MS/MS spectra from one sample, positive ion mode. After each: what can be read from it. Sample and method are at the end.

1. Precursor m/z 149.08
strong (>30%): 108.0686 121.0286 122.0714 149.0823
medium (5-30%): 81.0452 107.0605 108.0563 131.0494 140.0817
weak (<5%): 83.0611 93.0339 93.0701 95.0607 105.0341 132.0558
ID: Small ions: 81.0452 C4H5N2+. RT = 651 s

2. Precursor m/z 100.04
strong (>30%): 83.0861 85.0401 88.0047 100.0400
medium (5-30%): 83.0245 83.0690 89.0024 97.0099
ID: Unassigned. RT = 645 s

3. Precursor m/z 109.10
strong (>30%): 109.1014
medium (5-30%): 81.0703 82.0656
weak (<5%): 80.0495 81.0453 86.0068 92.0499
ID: Small ions: 81.0703 C6H9+. RT = 646 s

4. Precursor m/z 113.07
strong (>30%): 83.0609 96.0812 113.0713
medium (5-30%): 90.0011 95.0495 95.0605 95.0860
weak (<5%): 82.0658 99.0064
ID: Small ions: 95.0605 C5H7N2+, 83.0609 C4H7N2+. RT = 638 s

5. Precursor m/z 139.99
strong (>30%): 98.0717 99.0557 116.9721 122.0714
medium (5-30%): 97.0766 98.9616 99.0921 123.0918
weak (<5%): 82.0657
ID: No annotation. RT = 641 s

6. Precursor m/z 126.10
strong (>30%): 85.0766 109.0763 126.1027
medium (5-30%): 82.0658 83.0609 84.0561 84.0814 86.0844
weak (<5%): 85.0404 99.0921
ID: Unknown. RT = 659 s

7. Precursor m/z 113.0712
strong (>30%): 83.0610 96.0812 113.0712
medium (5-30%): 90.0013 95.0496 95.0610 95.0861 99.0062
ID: Small ions: 95.0610 C5H7N2+, 83.0610 C4H7N2+. RT = 651 s

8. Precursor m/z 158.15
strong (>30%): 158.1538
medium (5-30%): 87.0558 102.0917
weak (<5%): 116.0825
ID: No confident match or formula. RT = 642 s

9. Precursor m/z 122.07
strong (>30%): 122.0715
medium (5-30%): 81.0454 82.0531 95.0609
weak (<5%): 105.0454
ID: Small ions: 105.0454 C6H5N2+, 95.0609 C5H7N2+, 81.0454 C4H5N2+. RT = 637 s

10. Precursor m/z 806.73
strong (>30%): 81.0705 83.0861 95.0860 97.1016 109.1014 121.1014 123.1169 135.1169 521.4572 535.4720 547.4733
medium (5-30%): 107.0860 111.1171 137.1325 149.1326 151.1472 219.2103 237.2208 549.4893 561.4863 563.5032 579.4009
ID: Small ions: 149.1326 C11H17+, 137.1325 C10H17+, 135.1169 C10H15+, 123.1169 C9H15+, 121.1014 C9H13+, 111.1171 C8H15+, 109.1014 C8H13+, 107.0860 C8H11+, 97.1016 C7H13+, 95.0860 C7H11+, 83.0861 C6H11+, 81.0705 C6H9+. RT = 660 s

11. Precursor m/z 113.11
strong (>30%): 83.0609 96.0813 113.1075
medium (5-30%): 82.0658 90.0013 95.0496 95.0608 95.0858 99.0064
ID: Small ions: 82.0658 C5H8N+. RT = 636 s

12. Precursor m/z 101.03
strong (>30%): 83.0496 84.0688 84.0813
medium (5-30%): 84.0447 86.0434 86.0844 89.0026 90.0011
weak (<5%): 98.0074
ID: Not annotated. RT = 642 s

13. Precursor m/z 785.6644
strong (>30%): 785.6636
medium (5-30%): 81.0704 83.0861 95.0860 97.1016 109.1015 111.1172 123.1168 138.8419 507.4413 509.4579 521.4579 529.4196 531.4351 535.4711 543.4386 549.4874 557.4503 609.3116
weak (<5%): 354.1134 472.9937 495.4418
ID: Small ions: 123.1168 C9H15+, 111.1172 C8H15+, 109.1015 C8H13+, 97.1016 C7H13+, 95.0860 C7H11+, 83.0861 C6H11+, 81.0704 C6H9+. RT = 636 s

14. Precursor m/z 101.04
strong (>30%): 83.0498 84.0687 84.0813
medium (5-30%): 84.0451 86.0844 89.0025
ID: No annotation. RT = 636 s

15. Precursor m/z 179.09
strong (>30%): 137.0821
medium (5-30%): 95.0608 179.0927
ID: Small ions: 95.0608 C5H7N2+. RT = 649 s

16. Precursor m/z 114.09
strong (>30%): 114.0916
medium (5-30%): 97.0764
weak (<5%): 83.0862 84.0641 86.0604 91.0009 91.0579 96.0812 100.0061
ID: Small ions: 96.0812 C6H10N+, 86.0604 C4H8NO+, 83.0862 C6H11+. RT = 651 s

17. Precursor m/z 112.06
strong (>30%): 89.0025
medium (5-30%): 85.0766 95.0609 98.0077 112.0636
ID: Not annotated. RT = 659 s

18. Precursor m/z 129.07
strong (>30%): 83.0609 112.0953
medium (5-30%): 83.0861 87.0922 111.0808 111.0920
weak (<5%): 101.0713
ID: No annotation. RT = 645 s

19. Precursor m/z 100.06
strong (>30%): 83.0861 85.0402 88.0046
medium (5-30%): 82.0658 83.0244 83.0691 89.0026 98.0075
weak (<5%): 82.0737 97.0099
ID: Not annotated. RT = 642 s

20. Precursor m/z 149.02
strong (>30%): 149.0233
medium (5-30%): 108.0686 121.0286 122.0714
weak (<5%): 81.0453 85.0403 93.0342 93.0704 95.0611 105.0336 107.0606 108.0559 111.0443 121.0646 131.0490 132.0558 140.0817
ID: Not annotated. RT = 657 s

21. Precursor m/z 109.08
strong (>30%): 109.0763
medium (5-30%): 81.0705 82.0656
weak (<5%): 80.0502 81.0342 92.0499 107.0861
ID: Not annotated. RT = 647 s

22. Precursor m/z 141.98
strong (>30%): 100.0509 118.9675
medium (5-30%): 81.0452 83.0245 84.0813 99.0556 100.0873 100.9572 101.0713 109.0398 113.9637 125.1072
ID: Unknown. RT = 652 s

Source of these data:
Organism or sample type: Streptomyces albus
Mass spectrometer: Q Exactive
Preparation in this study: Grown on ISP2 agar for 6 days; extracted with butanol or methanol; analysed on a Q Exactive.
Strain: ATCC 21838
Medium: ISP2 agar
Extract: methanol
Time: 6 days
Dataset: Streptomyces albus ATCC 21838
MassIVE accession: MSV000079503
